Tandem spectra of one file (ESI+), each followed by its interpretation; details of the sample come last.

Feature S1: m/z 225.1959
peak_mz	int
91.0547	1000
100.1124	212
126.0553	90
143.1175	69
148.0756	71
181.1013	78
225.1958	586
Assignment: Likely formula C13H24N2O ([M+H]+, ion C13H25N2O+). tR 2.4 min.
Candidates for C13H24N2O [M+H]+, with the chance of each: Dicyclohexylurea, O=C(NC1CCCCC1)NC1CCCCC1, p=24%; none of these, p=76%
Peak assignments: 91.0547: C7H7+ loss of C6H18N2O; 100.1124: C6H14N+ loss of C7H11NO; 143.1175: C7H15N2O+ loss of C6H10; 225.1958: precursor

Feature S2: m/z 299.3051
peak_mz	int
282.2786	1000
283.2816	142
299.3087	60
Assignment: [M+H]+ of C18H38N2O; probably N-(4-aminobutyl)tetradecanamide, CCCCCCCCCCCCCC(=O)NCCCCN or a near isomer. tR 2.5 min.
Peak assignments: 282.2786: C18H36NO+ loss of NH3; 299.3087: precursor

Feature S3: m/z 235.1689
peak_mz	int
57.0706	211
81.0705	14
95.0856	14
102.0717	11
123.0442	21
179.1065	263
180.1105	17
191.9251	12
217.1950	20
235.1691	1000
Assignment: Tentatively 3,5-Ditert-butyl-4-hydroxybenzaldehyde, CC(C)(C)c1cc(C=O)cc(C(C)(C)C)c1O or a related isomer (C15H22O2, [M+H]+). tR 2.5 min.
Candidates for C15H22O2 [M+H]+, with the chance of each: 3,5-Ditert-butyl-4-hydroxybenzaldehyde, CC(C)(C)c1cc(C=O)cc(C(C)(C)C)c1O, p=44%; 3,5-Di-tert-butylsalicylaldehyde, CC(C)(C)c1cc(C=O)c(O)c(C(C)(C)C)c1, p=6%; none of these, p=50%
Peak assignments: 57.0706: C4H9+ loss of C11H14O2; 81.0705: C6H9+ loss of C9H14O2; 95.0856: C7H11+ loss of C8H12O2; 123.0442: C7H7O2+ loss of C8H16; 179.1065: C11H15O2+ loss of C4H8; 235.1691: precursor

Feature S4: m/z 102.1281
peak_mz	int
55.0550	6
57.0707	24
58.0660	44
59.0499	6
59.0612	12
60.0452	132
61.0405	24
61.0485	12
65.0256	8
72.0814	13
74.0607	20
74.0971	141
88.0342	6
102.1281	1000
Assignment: Tentatively Triethylamine, CCN(CC)CC or a related isomer (C6H15N, [M+H]+). tR 2.7 min.
Candidates for C6H15N [M+H]+, with the chance of each: Triethylamine, CCN(CC)CC, p=49%; none of these, p=51%
Peak assignments: 55.0550: C4H7+ loss of C2H9N; 57.0707: C4H9+ loss of C2H7N; 58.0660: C3H8N+ loss of C3H8; 72.0814: C4H10N+ loss of C2H6; 74.0971: C4H12N+ loss of C2H4; 102.1281: precursor

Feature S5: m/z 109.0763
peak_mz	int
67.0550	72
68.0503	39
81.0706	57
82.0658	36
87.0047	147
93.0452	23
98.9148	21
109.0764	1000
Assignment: Likely formula C6H8N2 ([M+H]+, ion C6H9N2+). tR 2.7 min.

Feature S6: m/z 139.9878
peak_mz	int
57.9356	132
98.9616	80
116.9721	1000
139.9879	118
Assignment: Reads as inorganic or metal-containing ion. tR 3.4 min.

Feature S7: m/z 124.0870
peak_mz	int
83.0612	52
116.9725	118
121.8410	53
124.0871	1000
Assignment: Best ion formula, uncertain: C6H10N3+. tR 3.5 min.

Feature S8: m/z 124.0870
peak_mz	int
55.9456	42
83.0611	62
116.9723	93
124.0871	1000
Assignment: Best ion formula, uncertain: C6H10N3+. tR 4.0 min.

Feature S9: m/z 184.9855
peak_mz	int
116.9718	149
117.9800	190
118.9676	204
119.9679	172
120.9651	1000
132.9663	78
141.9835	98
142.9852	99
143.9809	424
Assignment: Reads as inorganic or metal-containing ion. tR 4.4 min.

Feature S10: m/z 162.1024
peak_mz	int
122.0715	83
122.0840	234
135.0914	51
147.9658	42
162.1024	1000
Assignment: Likely formula C9H11N3 ([M+H]+, ion C9H12N3+). tR 5.7 min.
Peak assignments: 122.0715: C6H8N3+ loss of C3H4; 122.0840: C7H10N2+•; 135.0914: C8H11N2+ loss of HCN; 162.1024: precursor

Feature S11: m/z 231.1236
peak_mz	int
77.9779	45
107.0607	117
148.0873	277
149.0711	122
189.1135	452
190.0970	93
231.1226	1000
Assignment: Mass differences fit C2H2O to 189.1135. Ranked ion formulas (unconfirmed): C12H15N4O+ 0.81. The first would be C12H14N4O as [M+H]+. Assuming C12H15N4O+: fragment formulas: 190.0970 C10H12N3O+, 189.1135 C10H13N4+, 149.0711 C8H9N2O+, 148.0873 C8H10N3+, 107.0607 C6H7N2+. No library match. tR 5.8 min.

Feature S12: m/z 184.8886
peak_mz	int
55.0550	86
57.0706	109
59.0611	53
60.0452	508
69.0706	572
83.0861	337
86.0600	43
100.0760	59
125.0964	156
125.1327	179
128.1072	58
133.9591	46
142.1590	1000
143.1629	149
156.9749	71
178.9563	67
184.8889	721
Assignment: No confident formula. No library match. tR 5.8 min.

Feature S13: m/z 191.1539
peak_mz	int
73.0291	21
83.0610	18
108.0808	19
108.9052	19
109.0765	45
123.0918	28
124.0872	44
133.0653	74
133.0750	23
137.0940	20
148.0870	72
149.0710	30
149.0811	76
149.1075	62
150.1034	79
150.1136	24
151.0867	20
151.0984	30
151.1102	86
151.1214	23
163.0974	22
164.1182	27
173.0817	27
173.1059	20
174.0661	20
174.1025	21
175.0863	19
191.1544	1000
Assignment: Ion formula C12H19N2+; adduct and structure open. This ion alone may not settle the call. tR 5.8 min.

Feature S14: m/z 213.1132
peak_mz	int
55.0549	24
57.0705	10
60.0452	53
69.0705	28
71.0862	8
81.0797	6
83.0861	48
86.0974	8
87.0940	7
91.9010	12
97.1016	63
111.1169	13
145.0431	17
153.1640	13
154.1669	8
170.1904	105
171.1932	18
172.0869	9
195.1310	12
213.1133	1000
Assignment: Best ion formula, uncertain: C12H13N4+. This ion alone may not settle the call. tR 5.9 min.

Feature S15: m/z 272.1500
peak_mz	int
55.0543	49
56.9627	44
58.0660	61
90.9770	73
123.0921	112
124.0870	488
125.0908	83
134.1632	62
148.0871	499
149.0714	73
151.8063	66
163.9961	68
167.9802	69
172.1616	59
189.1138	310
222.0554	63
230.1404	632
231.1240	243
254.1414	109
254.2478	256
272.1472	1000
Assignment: Mass differences fit C2H2O to 230.1404. No confident formula. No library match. tR 5.9 min.

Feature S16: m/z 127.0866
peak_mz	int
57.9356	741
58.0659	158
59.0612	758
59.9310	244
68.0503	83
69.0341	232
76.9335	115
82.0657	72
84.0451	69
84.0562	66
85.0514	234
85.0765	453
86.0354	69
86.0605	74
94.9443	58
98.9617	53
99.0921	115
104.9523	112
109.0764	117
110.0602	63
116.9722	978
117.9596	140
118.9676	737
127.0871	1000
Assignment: Likely formula C6H10N2O ([M+H]+, ion C6H11N2O+). tR 5.9 min.

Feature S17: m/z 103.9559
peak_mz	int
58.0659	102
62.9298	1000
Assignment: Reads as inorganic or metal-containing ion. A better scan would help confirm this. tR 6.0 min.

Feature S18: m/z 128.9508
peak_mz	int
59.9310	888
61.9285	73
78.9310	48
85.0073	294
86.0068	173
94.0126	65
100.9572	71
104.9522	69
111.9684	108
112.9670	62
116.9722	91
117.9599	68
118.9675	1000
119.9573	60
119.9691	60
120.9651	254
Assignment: Reads as inorganic or metal-containing ion. tR 6.0 min.

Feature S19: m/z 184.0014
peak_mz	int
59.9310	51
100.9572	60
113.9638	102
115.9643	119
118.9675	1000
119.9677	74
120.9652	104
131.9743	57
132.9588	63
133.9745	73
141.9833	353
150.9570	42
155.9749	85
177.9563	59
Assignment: Reads as inorganic or metal-containing ion. tR 6.0 min.

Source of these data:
Organism listed for the study: Rattus norvegicus
Acquired on: Q Exactive
Method: wash method
Title: ONR Primary - Stool and Plasma
Tags: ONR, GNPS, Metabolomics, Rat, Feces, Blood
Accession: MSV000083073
